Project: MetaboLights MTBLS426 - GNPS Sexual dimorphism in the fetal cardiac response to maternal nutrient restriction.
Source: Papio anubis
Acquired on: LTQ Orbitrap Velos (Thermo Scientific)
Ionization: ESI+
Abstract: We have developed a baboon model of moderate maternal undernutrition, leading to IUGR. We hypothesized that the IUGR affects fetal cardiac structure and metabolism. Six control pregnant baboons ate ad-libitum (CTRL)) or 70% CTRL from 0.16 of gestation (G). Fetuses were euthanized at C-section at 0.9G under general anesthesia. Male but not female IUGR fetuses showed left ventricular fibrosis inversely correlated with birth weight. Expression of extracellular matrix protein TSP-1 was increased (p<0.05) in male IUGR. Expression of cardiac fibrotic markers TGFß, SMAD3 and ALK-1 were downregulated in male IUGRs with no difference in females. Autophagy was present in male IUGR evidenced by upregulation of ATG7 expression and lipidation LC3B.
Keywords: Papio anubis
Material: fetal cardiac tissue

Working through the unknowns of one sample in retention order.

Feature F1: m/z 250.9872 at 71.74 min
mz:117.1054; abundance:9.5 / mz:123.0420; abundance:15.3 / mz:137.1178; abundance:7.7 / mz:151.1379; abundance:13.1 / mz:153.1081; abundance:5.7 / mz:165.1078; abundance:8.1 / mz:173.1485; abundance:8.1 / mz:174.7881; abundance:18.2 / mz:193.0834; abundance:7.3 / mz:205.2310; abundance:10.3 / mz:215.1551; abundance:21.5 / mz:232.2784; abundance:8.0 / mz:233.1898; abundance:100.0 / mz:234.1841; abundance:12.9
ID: Reads as inorganic or metal-containing ion. This scan alone may not settle the call.

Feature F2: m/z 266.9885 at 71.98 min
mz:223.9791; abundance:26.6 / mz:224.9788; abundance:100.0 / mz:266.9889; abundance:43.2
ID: Reads as inorganic or metal-containing ion.

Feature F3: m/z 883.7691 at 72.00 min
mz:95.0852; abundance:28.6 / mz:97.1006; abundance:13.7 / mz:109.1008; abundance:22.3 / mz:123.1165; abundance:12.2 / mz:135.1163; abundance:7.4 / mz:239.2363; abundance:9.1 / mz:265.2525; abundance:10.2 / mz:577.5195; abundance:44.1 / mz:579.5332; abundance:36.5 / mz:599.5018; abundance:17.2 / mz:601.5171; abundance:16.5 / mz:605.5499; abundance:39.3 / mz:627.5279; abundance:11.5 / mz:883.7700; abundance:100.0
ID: Ion formula probably C55H104NaO6+.
Fragment ions: m/z 95.0852 C7H11+; m/z 97.1006 C7H13+; m/z 109.1008 C8H13+; m/z 123.1165 C9H15+; m/z 135.1163 C10H15+; m/z 239.2363 C16H31O+; m/z 265.2525 C18H33O+; m/z 577.5195 C37H69O4+; m/z 599.5018 C37H68NaO4+; m/z 883.7700 precursor

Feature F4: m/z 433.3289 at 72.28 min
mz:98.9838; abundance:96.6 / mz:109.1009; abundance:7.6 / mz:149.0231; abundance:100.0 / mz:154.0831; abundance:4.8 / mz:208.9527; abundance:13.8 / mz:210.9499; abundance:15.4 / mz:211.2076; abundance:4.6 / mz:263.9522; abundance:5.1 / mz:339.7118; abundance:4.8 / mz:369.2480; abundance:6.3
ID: Ion formula probably C27H45O4+.

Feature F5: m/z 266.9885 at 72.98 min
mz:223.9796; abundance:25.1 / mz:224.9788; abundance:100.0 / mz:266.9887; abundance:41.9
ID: Reads as inorganic or metal-containing ion.

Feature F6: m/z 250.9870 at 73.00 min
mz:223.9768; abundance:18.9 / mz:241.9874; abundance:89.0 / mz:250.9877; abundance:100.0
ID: Reads as inorganic or metal-containing ion.

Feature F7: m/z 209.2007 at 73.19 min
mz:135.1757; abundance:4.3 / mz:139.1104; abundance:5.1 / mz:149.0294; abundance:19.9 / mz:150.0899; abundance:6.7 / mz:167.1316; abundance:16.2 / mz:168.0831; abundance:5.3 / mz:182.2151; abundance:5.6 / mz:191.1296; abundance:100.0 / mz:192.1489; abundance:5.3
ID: Composition C13H25N2+; not identified further. This scan alone may not settle the call. Much of the strong signal is not assigned to this ion.

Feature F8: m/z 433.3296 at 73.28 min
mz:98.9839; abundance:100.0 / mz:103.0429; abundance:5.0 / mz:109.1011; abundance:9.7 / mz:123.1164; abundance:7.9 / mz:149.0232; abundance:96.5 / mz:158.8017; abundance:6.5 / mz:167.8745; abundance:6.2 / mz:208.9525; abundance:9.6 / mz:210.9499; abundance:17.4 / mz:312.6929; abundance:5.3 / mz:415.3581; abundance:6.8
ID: Ion formula probably C27H45O4+.

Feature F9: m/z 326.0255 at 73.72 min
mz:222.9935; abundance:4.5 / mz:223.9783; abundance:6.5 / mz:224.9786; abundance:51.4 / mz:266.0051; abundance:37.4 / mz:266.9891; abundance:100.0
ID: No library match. Candidate ion formulas, none certain: C12H12N3O4S2+ 0.81. If right, neutral C12H11N3O4S2, [M+H]+. Assuming C12H12N3O4S2+: peaks explained: 266.9891 C10H7N2O3S2+, 266.0051 C10H8N3O2S2+, 224.9786 C8H5N2O2S2+, 223.9783 C4H6N3O4S2+. Precursor loses C2H4O2 to 266.0051.

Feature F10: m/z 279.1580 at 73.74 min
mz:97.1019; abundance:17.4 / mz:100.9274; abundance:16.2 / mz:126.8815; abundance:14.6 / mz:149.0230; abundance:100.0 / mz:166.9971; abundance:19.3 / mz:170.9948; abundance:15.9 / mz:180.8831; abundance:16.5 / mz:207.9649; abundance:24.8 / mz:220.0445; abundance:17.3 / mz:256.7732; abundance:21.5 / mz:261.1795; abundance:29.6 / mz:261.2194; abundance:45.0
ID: Composition C16H23O4+; not identified further.

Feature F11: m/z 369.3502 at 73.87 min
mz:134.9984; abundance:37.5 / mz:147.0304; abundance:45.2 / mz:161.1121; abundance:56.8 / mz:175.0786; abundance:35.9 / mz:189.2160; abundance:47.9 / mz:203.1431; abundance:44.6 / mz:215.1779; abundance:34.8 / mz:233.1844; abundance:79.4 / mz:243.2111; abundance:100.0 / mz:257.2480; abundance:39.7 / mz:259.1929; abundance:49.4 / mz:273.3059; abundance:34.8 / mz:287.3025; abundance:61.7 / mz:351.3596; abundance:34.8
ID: Ion formula probably C27H45+. Much of the strong signal is not assigned to this ion.

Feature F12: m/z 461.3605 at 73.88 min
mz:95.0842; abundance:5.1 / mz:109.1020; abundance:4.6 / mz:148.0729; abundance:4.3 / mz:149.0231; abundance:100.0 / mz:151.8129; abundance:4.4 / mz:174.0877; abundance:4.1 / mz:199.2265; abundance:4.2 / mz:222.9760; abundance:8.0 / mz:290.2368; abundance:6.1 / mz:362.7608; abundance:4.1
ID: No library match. Candidate ion formulas, none certain: C29H49O4+ 0.35.

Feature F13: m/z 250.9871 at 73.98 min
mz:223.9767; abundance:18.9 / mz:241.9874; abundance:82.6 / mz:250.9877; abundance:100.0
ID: Reads as inorganic or metal-containing ion.

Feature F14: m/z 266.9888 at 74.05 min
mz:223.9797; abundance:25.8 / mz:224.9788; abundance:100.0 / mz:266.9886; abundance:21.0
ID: Reads as inorganic or metal-containing ion.

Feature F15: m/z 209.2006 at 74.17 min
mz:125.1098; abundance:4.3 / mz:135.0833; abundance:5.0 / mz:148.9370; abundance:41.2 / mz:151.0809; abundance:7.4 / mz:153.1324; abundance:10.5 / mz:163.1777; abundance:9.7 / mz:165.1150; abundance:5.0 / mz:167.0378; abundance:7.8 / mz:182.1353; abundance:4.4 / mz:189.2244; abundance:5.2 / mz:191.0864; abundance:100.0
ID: Composition C13H25N2+; not identified further. This scan alone may not settle the call. Much of the strong signal is not assigned to this ion.

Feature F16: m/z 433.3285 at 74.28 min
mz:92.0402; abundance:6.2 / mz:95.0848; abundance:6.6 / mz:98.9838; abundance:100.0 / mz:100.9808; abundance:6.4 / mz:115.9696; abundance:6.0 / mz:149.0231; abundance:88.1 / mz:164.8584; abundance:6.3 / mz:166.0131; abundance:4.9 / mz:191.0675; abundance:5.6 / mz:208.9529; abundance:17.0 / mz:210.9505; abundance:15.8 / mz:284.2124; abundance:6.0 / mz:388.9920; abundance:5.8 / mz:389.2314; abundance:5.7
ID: Ion formula probably C27H45O4+.

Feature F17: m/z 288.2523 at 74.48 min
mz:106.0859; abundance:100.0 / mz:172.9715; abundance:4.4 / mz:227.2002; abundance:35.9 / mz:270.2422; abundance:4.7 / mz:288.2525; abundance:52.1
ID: Likely Lauryl diethanolamide, CCCCCCCCCCCC(=O)N(CCO)CCO or a close isomer (C16H33NO3, [M+H]+). Likely class: Fatty Acyls.
Fragment ions: m/z 106.0859 C4H12NO2+; m/z 227.2002 C14H27O2+; m/z 270.2422 C16H32NO2+; m/z 288.2525 precursor
Ranked candidates for C16H33NO3 [M+H]+: Lauryl diethanolamide, CCCCCCCCCCCC(=O)N(CCO)CCO: 43%; something else: 57%

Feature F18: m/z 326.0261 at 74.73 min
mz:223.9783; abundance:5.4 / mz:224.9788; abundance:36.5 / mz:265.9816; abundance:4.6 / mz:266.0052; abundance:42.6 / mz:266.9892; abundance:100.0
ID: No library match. Candidate ion formulas, none certain: C12H12N3O4S2+ 0.57. If right, neutral C12H11N3O4S2, [M+H]+. Assuming C12H12N3O4S2+: main product ions: 266.9892 C10H7N2O3S2+, 266.0052 C10H8N3O2S2+, 224.9788 C8H5N2O2S2+, 223.9783 C4H6N3O4S2+. Precursor loses C2H4O2 to 266.0052.

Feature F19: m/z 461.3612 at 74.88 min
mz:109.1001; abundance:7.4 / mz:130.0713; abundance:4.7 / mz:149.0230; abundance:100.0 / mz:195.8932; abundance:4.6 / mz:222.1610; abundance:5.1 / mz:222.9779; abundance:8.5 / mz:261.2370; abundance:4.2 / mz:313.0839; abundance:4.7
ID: Ion formula probably C29H49O4+. This scan alone may not settle the call.
Fragment ions: m/z 109.1001 C8H13+; m/z 149.0230 C8H5O3+
Ranked candidates for C29H48O4 [M+H]+: 1-O-decyl 2-O-undecyl benzene-1,2-dicarboxylate, CCCCCCCCCCCOC(=O)c1ccccc1C(=O)OCCCCCCCCCC: 11%; 1-O-decyl 2-O-(9-methyldecyl) benzene-1,2-dicarboxylate, CCCCCCCCCCOC(=O)c1ccccc1C(=O)OCCCCCCCCC(C)C: 4%; 1-O-hexadecyl 2-O-(3-methylbutyl) benzene-1,2-dicarboxylate, CCCCCCCCCCCCCCCCOC(=O)c1ccccc1C(=O)OCCC(C)C: 3%; 2-O-hexan-3-yl 1-O-pentadecyl benzene-1,2-dicarboxylate, CCCCCCCCCCCCCCCOC(=O)c1ccccc1C(=O)OC(CC)CCC: 3%; something else: 79%

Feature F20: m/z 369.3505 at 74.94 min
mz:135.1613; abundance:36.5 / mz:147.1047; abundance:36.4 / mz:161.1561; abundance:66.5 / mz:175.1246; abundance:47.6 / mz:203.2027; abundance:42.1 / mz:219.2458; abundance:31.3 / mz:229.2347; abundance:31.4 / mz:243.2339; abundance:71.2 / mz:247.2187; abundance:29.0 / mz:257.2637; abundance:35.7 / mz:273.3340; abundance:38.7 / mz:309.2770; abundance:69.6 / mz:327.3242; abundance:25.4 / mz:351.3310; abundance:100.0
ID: Composition C27H45+; not identified further. This scan alone may not settle the call. Much of the strong signal is not assigned to this ion.

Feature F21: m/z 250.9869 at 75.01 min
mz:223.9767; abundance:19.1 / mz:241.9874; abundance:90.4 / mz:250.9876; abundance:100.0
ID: Reads as inorganic or metal-containing ion.

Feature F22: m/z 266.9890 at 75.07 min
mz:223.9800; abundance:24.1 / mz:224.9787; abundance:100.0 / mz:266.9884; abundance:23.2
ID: Reads as inorganic or metal-containing ion.

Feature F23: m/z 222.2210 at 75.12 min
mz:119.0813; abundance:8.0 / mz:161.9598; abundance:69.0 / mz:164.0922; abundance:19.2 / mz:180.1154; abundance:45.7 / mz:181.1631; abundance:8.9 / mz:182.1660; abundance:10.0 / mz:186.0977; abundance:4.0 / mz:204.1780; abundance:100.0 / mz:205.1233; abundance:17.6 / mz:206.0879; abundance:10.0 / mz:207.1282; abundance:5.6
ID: Ion formula probably C15H28N+. Much of the strong signal is not assigned to this ion.

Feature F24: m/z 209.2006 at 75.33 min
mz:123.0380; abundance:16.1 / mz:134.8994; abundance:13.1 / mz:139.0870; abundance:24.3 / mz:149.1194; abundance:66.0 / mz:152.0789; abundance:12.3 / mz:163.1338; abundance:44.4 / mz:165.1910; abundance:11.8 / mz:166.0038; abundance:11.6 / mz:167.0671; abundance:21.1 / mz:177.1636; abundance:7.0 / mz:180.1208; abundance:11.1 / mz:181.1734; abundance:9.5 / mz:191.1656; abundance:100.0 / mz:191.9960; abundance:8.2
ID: Ion formula probably C13H25N2+.
Fragment ions: m/z 149.1194 C10H15N+•; m/z 191.1656 C13H21N+•

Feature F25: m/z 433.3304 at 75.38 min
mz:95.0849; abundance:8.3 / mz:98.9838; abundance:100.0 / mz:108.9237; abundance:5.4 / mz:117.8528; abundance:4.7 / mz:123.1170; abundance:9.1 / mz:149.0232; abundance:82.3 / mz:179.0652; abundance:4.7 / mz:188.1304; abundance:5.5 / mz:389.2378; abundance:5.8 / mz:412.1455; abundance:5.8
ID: Ion formula probably C27H45O4+.

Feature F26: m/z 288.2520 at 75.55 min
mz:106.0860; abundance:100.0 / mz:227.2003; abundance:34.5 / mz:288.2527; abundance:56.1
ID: Likely Lauryl diethanolamide, CCCCCCCCCCCC(=O)N(CCO)CCO or a close isomer (C16H33NO3, [M+H]+). Likely class: Fatty Acyls.
Fragment ions: m/z 106.0860 C4H12NO2+; m/z 227.2003 C14H27O2+; m/z 288.2527 precursor
Ranked candidates for C16H33NO3 [M+H]+: Lauryl diethanolamide, CCCCCCCCCCCC(=O)N(CCO)CCO: 43%; something else: 57%

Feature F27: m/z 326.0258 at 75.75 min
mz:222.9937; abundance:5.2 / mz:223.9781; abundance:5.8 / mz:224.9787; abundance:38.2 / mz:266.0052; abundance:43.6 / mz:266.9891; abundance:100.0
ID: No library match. Candidate ion formulas, none certain: C12H12N3O4S2+ 0.80. If right, neutral C12H11N3O4S2, [M+H]+. Assuming C12H12N3O4S2+: fragment formulas: 266.9891 C10H7N2O3S2+, 266.0052 C10H8N3O2S2+, 224.9787 C8H5N2O2S2+, 223.9781 C4H6N3O4S2+. Precursor loses C2H4O2 to 266.0052.

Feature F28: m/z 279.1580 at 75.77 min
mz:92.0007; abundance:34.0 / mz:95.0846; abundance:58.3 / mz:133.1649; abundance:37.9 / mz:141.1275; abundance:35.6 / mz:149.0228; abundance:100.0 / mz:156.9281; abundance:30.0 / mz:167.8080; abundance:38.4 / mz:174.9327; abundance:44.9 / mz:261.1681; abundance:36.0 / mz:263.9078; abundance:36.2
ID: Ion C16H23O4+, likely [M+H]+ of C16H22O4; structure open.

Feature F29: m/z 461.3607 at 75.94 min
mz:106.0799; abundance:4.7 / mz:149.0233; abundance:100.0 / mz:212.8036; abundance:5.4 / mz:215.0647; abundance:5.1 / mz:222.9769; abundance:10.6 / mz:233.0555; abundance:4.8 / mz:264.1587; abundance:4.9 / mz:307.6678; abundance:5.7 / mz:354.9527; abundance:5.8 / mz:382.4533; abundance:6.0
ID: Ion formula probably C29H49O4+. Likely class: Benzene and substituted derivatives.
Fragment ions: m/z 149.0233 C8H5O3+
Ranked candidates for C29H48O4 [M+H]+: 1-O-decyl 2-O-undecyl benzene-1,2-dicarboxylate, CCCCCCCCCCCOC(=O)c1ccccc1C(=O)OCCCCCCCCCC: 20%; 1-O-decyl 2-O-(9-methyldecyl) benzene-1,2-dicarboxylate, CCCCCCCCCCOC(=O)c1ccccc1C(=O)OCCCCCCCCC(C)C: 5%; 1-O-hexadecyl 2-O-(3-methylbutyl) benzene-1,2-dicarboxylate, CCCCCCCCCCCCCCCCOC(=O)c1ccccc1C(=O)OCCC(C)C: 4%; 2-O-(8-methylnonyl) 1-O-undecyl benzene-1,2-dicarboxylate, CCCCCCCCCCCOC(=O)c1ccccc1C(=O)OCCCCCCCC(C)C: 3%; something else: 68%
